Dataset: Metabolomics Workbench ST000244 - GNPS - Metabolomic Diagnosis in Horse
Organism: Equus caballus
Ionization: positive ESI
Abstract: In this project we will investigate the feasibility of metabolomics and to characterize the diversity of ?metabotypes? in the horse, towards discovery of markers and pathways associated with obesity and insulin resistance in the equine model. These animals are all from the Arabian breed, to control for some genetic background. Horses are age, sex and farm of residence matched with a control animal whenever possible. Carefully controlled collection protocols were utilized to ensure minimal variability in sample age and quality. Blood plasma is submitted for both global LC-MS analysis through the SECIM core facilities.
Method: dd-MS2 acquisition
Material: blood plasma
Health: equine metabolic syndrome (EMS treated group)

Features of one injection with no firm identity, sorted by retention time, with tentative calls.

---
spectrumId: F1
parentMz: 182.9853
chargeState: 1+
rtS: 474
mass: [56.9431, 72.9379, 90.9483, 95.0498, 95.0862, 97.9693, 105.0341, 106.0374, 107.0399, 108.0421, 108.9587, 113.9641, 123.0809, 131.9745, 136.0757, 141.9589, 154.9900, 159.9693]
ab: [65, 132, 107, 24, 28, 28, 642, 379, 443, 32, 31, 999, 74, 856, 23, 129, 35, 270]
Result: Likely inorganic or metal-containing ion. Estimated probability 0.80.

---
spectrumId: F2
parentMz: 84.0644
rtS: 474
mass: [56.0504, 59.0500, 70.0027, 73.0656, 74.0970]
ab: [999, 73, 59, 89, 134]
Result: Likely formula C4H6N2 ([M+H]+, ion C4H7N2+). What was isolated is the M+1 isotope of that ion. Estimated probability 0.90.

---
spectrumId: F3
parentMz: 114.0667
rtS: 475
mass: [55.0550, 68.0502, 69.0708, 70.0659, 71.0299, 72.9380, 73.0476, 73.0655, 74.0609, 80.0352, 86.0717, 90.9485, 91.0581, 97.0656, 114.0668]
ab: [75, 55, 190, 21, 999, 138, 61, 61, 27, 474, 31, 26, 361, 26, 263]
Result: Best ion formula, uncertain: C4H8N3O+. Much of the strong signal is not assigned to this ion.

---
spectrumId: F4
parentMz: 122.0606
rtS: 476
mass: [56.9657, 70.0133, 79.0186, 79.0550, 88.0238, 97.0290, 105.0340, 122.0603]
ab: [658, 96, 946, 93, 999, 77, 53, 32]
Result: Best ion formula, uncertain: C7H8NO+. This spectrum alone may not be enough to confirm it. Much of the strong signal is not assigned to this ion.

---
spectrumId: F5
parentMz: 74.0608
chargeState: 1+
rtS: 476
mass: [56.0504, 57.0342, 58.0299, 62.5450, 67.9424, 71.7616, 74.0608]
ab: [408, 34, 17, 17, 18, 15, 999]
label: ["C3H6N+ (loss of H2O)", "C3H5O+ (loss of NH3)", "C2H4NO+ (loss of CH4)", null, null, null, "C3H8NO+ (precursor)"]
Result: Likely formula C3H7NO ([M+H]+, ion C3H8NO+). Estimated probability 0.95.
Candidates for C3H7NO [M+H]+, with the chance of each: Aminoacetone, CC(=O)CN 24% | Acetone oxime, CC(C)=NO 6% | N-Methylacetamide, CNC(C)=O 3% | 3-Aminopropanal, NCCC=O 3% | something else 64%

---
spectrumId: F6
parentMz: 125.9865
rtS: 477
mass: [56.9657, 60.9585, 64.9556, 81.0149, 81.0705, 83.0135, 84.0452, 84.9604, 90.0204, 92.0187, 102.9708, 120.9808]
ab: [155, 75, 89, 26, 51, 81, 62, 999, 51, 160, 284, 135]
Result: Likely inorganic or metal-containing ion. Estimated probability 0.80.

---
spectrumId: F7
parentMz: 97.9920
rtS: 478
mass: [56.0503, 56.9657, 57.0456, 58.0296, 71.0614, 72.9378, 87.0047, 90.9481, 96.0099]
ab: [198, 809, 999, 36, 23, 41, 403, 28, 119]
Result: No confident formula. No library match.

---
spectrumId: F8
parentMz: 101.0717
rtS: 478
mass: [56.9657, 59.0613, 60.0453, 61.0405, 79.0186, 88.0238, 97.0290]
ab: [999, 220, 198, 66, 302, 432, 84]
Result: Best ion formula, uncertain: C4H9N2O+. This ion alone may not settle the call. Much of the strong signal is not assigned to this ion.

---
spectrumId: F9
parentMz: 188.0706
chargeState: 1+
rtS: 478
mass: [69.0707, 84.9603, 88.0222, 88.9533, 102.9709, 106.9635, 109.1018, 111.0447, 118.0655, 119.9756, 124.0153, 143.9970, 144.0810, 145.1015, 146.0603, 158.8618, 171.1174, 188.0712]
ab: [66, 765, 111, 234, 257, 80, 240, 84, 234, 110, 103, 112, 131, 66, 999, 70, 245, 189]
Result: Composition C11H10NO2+; not identified further. Much of the strong signal is not assigned to this ion.

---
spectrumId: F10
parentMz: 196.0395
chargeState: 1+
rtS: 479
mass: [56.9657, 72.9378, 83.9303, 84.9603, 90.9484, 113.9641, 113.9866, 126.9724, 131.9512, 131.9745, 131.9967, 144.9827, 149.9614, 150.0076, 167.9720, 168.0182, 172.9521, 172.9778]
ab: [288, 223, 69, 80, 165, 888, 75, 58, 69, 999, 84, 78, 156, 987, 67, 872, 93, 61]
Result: Likely inorganic or metal-containing ion. Estimated probability 0.80.

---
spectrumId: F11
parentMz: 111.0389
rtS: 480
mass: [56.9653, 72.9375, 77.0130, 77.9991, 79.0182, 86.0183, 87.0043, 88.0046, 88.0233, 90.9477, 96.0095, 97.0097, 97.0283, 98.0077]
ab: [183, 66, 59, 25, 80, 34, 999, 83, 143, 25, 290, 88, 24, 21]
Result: No confident formula. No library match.

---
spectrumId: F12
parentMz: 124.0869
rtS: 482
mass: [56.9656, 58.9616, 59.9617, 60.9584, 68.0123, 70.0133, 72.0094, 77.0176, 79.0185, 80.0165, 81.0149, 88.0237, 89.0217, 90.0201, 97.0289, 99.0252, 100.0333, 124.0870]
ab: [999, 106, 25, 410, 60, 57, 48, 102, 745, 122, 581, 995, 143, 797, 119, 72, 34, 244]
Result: Composition C6H10N3+; not identified further. This ion alone may not settle the call. Much of the strong signal is not assigned to this ion.

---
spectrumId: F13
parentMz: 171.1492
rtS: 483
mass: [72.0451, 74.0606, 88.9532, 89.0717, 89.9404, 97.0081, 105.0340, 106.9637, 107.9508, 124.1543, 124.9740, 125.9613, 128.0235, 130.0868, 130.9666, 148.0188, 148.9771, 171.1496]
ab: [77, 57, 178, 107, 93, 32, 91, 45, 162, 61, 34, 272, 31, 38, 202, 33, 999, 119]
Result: Best ion formula, uncertain: C9H19N2O+. Much of the strong signal is not assigned to this ion.

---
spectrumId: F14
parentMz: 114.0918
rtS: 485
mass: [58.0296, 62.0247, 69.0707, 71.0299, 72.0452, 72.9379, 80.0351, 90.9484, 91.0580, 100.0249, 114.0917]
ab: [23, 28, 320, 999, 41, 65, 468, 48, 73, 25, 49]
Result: Best ion formula, uncertain: C6H12NO+. Much of the strong signal is not assigned to this ion.

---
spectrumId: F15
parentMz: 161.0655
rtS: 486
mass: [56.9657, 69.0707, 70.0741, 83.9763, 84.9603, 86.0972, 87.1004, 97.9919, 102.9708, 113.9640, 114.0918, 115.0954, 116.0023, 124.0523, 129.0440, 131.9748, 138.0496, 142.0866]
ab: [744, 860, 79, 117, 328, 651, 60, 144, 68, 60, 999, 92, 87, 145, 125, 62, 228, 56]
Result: Small ions: 69.0707 C5H9+. No confident formula. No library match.

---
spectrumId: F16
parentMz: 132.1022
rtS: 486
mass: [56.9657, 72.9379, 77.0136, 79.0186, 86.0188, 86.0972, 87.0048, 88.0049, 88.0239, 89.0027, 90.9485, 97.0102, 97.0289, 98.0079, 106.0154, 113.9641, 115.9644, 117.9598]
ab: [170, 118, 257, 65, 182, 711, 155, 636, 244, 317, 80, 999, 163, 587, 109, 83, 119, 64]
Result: Composition C6H14NO2+; not identified further. Much of the strong signal is not assigned to this ion.

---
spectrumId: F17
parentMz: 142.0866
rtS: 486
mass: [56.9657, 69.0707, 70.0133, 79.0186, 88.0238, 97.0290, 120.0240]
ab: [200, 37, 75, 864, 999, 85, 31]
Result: Composition C7H12NO2+; not identified further. This ion alone may not settle the call. Much of the strong signal is not assigned to this ion.

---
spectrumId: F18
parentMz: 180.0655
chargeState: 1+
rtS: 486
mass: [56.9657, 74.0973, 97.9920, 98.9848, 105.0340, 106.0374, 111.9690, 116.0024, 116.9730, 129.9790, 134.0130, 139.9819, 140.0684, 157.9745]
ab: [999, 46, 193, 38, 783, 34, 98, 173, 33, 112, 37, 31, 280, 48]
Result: Best ion formula, uncertain: C9H10NO3+. Much of the strong signal is not assigned to this ion.

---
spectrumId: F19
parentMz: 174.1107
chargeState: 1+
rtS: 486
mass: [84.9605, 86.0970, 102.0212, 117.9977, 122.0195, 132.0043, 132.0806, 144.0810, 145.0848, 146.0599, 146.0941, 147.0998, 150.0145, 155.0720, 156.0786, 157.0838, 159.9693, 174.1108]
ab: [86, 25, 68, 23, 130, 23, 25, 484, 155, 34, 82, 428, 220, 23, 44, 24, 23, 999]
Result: Mass differences fit HCN to 147.0998. No confident formula. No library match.

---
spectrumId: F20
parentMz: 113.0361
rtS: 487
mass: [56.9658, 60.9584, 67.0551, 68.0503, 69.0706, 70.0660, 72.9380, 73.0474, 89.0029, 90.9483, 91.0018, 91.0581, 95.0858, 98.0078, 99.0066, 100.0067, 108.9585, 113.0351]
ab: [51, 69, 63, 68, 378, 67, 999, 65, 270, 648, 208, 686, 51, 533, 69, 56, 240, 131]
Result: No confident formula. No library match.

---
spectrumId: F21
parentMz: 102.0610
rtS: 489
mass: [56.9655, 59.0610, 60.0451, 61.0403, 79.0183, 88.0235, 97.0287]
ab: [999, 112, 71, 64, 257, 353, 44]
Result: No confident formula. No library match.

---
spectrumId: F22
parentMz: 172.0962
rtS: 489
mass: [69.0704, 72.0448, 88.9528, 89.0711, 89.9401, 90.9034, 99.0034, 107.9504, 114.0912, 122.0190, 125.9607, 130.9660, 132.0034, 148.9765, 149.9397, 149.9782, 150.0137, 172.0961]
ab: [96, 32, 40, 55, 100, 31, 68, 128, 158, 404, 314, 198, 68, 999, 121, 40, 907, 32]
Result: Best ion formula, uncertain: C8H14NO3+. Much of the strong signal is not assigned to this ion.

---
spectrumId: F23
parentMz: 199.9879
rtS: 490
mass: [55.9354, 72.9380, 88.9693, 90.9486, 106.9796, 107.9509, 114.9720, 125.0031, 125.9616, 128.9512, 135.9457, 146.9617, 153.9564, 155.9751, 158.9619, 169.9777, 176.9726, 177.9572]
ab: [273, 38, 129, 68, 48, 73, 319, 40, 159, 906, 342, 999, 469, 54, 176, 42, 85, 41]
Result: Likely inorganic or metal-containing ion. Estimated probability 0.80.

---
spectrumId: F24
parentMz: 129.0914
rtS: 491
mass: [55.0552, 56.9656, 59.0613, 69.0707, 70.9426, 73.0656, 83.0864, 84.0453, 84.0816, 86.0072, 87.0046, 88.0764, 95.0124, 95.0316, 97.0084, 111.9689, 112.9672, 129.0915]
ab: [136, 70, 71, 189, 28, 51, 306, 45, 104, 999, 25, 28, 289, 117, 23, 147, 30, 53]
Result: Mass differences fit CH2O2 to 83.0864, C2H4O2 to 69.0707. Small ions: 84.0816 C5H10N+, 83.0864 C6H11+, 73.0656 C4H9O+, 69.0707 C5H9+, 59.0613 C2H7N2+, 55.0552 C4H7+. No confident formula. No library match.

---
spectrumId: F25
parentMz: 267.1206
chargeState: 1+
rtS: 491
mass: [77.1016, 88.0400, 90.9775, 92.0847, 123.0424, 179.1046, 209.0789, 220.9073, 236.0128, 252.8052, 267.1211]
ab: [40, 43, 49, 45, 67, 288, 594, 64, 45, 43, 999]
label: [null, null, null, null, "C5H8NaO2+", "C9H16NaO2+ (loss of C3H4O3)", "C9H14NaO4+ (loss of C3H6O)", null, null, null, "C12H20NaO5+ (precursor)"]
Result: Likely formula C12H20O5 ([M+Na]+, ion C12H20NaO5+). Estimated probability 0.86.
